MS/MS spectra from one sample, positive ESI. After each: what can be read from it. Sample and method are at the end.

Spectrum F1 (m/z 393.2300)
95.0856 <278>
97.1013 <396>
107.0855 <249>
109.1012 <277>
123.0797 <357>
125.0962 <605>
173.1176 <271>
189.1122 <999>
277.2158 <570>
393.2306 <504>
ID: By mass alone: 109.1012 C8H13+, 107.0855 C8H11+, 97.1013 C7H13+, 95.0856 C7H11+. It comes off at 3.6 min.

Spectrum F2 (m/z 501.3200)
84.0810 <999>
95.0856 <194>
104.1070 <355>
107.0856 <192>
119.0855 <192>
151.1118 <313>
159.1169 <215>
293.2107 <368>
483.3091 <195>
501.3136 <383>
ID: Ranked ion formulas (unconfirmed): C25H45N2O8+ (score 0.24, explains 100%). Neutral losses: H2O to 483.3091. By mass alone: 159.1169 C12H15+, 119.0855 C9H11+, 107.0856 C8H11+, 104.1070 C5H14NO+, 95.0856 C7H11+, 84.0810 C5H10N+. It comes off at 3.6 min.

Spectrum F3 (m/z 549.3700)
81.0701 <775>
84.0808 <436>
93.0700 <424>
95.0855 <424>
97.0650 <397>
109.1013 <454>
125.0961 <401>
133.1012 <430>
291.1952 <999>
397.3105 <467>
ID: Ranked ion formulas (unconfirmed): C31H53N2O4S+ (score 0.10, explains 100%). By mass alone: 109.1013 C8H13+, 95.0855 C7H11+, 93.0700 C7H9+, 84.0808 C5H10N+, 81.0701 C6H9+. It comes off at 3.6 min.

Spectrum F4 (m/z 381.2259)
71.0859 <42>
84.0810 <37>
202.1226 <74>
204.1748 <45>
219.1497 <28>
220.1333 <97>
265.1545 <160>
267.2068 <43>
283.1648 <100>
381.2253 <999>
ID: By mass alone: 84.0810 C5H10N+, 71.0859 C5H11+. It comes off at 3.6 min.

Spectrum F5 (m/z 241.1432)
111.0441 <801> C6H7O2+
115.0390 <495> C5H7O3+
135.1168 <208> C10H15+
145.1012 <283> C11H13+ (loss of C2H8O4)
163.1118 <790> C11H15O+ (loss of C2H6O3)
173.0962 <214> C12H13O+ (loss of CH8O3)
181.1223 <750> C11H17O2+ (loss of C2H4O2)
191.1066 <999> C12H15O2+ (loss of CH6O2)
209.1173 <563> C12H17O3+ (loss of CH4O)
227.1280 <352> C12H19O4+ (loss of CH2)
ID: Ion C13H21O4+, likely [M+H]+ of C13H20O4; structure open. It comes off at 3.6 min.
Chance of each structure for C13H20O4 [M+H]+: methyl 7-(3-hydroxy-5-oxocyclopenten-1-yl)heptanoate, COC(=O)CCCCCCC1=CC(O)CC1=O: 0.09; methyl 7-(2,5-dioxocyclopentyl)heptanoate, COC(=O)CCCCCCC1C(=O)CCC1=O: 0.09; methyl 7-(2-methyl-5-oxo-2H-furan-4-yl)heptanoate, COC(=O)CCCCCCC1=CC(C)OC1=O: 0.04; methyl 7-(4-hydroxy-5-oxocyclopenten-1-yl)heptanoate, COC(=O)CCCCCCC1=CCC(O)C1=O: 0.04; none of these: 0.74

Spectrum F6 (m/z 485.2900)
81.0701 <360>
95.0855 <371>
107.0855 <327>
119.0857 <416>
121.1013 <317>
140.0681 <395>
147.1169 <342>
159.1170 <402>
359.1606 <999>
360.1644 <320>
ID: By mass alone: 159.1170 C12H15+, 147.1169 C11H15+, 119.0857 C9H11+, 107.0855 C8H11+, 95.0855 C7H11+, 81.0701 C6H9+. It comes off at 3.6 min.

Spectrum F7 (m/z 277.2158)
93.0700 <557> C7H9+
121.1012 <489>
163.1118 <494> C11H15O+
181.1224 <517> C11H17O2+ (loss of C7H12)
191.1067 <729> C12H15O2+ (loss of C6H14)
209.1172 <456>
217.0321 <603>
227.1279 <999>
245.1384 <775>
277.2159 <550> C18H29O2+ (precursor)
ID: The ion is C18H29O2+. It comes off at 3.6 min.

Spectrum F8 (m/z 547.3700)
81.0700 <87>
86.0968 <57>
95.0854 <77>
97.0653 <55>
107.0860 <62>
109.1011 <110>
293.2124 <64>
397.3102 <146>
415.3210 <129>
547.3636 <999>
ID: By mass alone: 109.1011 C8H13+, 107.0860 C8H11+, 95.0854 C7H11+, 86.0968 C5H12N+, 81.0700 C6H9+. It comes off at 3.6 min.

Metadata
Source: Mus musculus
MS platform: Q Exactive
Preparation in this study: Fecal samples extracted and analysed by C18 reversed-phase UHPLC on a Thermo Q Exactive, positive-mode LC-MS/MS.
Material: feces
Strain: C57BL/6N
Latitude and longitude as deposited: 42.06 N, 87.67 W
Method: C18 RP UHPLC, Q Exactive, positive mode
Medium: regular chow diet
Time: before sleep disruption
Treatment: control (no sleep disruption)
Title: ONR MouseStudy
